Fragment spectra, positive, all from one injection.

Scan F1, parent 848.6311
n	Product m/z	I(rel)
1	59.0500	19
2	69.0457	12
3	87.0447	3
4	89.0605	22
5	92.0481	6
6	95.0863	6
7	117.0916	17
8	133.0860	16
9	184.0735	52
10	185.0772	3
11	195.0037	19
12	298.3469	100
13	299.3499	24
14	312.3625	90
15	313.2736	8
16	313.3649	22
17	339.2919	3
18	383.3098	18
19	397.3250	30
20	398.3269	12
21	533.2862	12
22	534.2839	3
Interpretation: Fragments with one fitting formula: 117.0916 C6H13O2+, 95.0863 C7H11+, 89.0605 C4H9O2+, 69.0457 C3H5N2+, 59.0500 C3H7O+. No formula scored well. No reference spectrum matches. RT = 15.3 min

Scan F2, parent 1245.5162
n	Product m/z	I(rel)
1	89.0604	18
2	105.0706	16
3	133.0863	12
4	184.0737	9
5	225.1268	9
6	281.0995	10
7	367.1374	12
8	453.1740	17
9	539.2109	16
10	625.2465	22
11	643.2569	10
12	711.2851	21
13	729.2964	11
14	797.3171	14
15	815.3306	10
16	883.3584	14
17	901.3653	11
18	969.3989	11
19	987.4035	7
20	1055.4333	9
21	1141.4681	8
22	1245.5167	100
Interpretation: Fragments with one fitting formula: 133.0863 C6H13O3+, 105.0706 C8H9+, 89.0604 C4H9O2+. No formula scored well. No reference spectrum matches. RT = 16.1 min

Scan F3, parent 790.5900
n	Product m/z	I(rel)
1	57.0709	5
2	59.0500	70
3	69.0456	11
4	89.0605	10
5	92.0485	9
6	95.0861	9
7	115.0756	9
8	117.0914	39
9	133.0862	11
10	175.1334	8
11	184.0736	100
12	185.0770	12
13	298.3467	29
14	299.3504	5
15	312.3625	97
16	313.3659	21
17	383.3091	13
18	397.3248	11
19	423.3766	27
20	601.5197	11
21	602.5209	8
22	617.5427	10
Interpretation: Fragments with one fitting formula: 133.0862 C6H13O3+, 117.0914 C6H13O2+, 115.0756 C6H11O2+, 95.0861 C7H11+, 89.0605 C4H9O2+, 69.0456 C3H5N2+, 59.0500 C3H7O+. No formula scored well. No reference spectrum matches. RT = 15.3 min

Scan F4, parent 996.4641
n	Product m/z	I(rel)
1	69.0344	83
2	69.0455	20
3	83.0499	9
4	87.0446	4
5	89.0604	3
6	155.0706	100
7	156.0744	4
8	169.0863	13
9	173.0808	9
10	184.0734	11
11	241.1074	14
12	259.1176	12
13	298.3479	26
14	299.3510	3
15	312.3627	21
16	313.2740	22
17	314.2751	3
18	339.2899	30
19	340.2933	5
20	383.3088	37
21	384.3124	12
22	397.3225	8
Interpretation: Fragments with one fitting formula: 155.0706 C8H11O3+, 83.0499 C5H7O+, 69.0455 C3H5N2+, 69.0344 C4H5O+. No formula scored well. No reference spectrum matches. RT = 15.2 min

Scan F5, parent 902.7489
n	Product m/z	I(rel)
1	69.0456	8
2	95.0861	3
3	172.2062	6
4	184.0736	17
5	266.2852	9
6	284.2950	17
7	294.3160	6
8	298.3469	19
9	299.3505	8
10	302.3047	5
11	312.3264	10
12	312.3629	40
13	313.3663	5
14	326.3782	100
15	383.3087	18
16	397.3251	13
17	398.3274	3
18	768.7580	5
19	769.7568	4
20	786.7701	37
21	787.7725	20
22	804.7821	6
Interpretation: Fragments with one fitting formula: 172.2062 C11H26N+, 69.0456 C3H5N2+. No formula scored well. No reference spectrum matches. RT = 15.4 min

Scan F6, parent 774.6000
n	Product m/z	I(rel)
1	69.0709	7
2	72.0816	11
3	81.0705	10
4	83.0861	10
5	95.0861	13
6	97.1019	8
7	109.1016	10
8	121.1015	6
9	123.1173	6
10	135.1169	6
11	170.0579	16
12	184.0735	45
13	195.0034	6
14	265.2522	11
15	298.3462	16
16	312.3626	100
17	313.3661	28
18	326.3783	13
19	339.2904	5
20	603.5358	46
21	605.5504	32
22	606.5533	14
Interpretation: Fragments with one fitting formula: 135.1169 C10H15+, 123.1173 C9H15+, 121.1015 C9H13+, 109.1016 C8H13+, 97.1019 C7H13+, 95.0861 C7H11+, 83.0861 C6H11+, 81.0705 C6H9+, 72.0816 C4H10N+. No formula scored well. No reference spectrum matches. RT = 15.6 min

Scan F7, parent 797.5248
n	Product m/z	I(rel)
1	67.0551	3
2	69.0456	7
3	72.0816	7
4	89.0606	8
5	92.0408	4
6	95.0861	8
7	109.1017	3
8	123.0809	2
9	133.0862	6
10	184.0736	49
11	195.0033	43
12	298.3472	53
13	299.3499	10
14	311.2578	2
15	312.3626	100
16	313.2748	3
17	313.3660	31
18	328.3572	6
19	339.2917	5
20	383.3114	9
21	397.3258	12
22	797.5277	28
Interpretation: Fragments with one fitting formula: 133.0862 C6H13O3+, 95.0861 C7H11+, 89.0606 C4H9O2+, 72.0816 C4H10N+, 69.0456 C3H5N2+. No formula scored well. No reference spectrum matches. RT = 15.3 min

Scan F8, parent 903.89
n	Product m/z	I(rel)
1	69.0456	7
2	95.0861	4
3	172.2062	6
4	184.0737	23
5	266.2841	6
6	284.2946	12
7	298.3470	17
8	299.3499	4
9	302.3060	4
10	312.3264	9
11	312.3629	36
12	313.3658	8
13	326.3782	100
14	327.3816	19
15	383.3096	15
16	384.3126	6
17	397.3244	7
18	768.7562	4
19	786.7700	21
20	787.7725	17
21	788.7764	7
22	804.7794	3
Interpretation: Fragments with one fitting formula: 172.2062 C11H26N+, 69.0456 C3H5N2+. No formula scored well. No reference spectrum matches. RT = 15.3 min

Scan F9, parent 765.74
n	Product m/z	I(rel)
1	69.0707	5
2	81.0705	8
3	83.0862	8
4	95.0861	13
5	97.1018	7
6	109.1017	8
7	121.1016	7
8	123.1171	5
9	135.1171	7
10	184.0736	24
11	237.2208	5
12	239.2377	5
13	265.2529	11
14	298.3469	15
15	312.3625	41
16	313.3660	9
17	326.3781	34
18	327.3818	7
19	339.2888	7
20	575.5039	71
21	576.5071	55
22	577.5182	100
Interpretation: Fragments with one fitting formula: 135.1171 C10H15+, 123.1171 C9H15+, 121.1016 C9H13+, 109.1017 C8H13+, 97.1018 C7H13+, 95.0861 C7H11+, 83.0862 C6H11+, 81.0705 C6H9+, 69.0707 C5H9+. No formula scored well. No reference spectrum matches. RT = 15.4 min

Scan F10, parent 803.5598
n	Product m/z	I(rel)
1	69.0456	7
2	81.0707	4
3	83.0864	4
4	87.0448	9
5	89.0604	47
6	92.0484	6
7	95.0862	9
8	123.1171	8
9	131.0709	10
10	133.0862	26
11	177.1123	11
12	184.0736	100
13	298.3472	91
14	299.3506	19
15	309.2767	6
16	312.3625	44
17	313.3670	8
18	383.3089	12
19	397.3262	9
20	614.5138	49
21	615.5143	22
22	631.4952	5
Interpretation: Fragments with one fitting formula: 133.0862 C6H13O3+, 131.0709 C6H11O3+, 123.1171 C9H15+, 95.0862 C7H11+, 89.0604 C4H9O2+, 87.0448 C4H7O2+, 69.0456 C3H5N2+. No formula scored well. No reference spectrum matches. RT = 15.3 min

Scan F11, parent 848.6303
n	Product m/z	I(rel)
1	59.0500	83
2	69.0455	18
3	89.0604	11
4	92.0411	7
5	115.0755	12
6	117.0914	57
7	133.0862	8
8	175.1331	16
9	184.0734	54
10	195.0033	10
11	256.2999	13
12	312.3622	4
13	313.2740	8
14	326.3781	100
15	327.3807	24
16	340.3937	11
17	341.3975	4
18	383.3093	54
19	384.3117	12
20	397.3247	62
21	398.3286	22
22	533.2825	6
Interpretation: Fragments with one fitting formula: 133.0862 C6H13O3+, 117.0914 C6H13O2+, 115.0755 C6H11O2+, 89.0604 C4H9O2+, 69.0455 C3H5N2+, 59.0500 C3H7O+. No formula scored well. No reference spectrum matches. RT = 16.1 min

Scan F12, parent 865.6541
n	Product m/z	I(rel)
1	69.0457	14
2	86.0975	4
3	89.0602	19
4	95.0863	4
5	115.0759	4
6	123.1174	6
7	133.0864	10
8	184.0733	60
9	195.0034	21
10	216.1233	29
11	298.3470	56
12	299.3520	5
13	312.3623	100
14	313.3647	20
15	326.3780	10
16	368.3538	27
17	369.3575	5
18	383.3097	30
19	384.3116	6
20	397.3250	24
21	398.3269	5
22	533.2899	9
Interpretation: Fragments with one fitting formula: 133.0864 C6H13O3+, 123.1174 C9H15+, 89.0602 C4H9O2+, 69.0457 C3H5N2+. No formula scored well. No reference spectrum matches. RT = 15.4 min

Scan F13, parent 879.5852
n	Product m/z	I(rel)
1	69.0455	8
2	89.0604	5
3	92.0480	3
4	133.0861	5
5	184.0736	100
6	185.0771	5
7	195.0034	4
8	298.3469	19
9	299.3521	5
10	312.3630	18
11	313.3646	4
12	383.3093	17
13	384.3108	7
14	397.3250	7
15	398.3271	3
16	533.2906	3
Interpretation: Fragments with one fitting formula: 133.0861 C6H13O3+, 69.0455 C3H5N2+. No formula scored well. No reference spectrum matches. RT = 15.3 min

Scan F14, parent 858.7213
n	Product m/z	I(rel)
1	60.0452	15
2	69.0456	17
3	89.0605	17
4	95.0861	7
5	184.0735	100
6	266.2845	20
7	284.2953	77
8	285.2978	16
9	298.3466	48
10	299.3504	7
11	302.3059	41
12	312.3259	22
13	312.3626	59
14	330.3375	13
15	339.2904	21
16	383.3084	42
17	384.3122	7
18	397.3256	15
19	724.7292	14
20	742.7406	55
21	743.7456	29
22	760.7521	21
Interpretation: Fragments with one fitting formula: 95.0861 C7H11+, 89.0605 C4H9O2+, 69.0456 C3H5N2+, 60.0452 C2H6NO+. No formula scored well. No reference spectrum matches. RT = 15.2 min

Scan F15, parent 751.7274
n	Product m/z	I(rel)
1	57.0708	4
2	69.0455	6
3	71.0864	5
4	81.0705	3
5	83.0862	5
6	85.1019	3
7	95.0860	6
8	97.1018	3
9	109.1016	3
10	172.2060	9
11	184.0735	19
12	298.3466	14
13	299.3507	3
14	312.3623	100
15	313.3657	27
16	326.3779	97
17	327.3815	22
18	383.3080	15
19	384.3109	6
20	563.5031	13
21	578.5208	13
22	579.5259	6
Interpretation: Fragments with one fitting formula: 172.2060 C11H26N+, 95.0860 C7H11+, 69.0455 C3H5N2+. No formula scored well. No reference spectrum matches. RT = 15.2 min

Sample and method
Organism or sample type: Nostoc punctiforme
Instrument: Q Exactive
Preparation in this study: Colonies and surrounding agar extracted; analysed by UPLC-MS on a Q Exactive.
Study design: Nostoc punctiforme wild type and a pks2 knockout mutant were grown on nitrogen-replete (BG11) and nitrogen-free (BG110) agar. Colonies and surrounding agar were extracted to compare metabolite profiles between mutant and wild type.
Sample metadata: genotype: pks2 knockout; strain: ATCC 29133 (PCC 73102)
Project: Nostoc punctiforme ATCC 29133
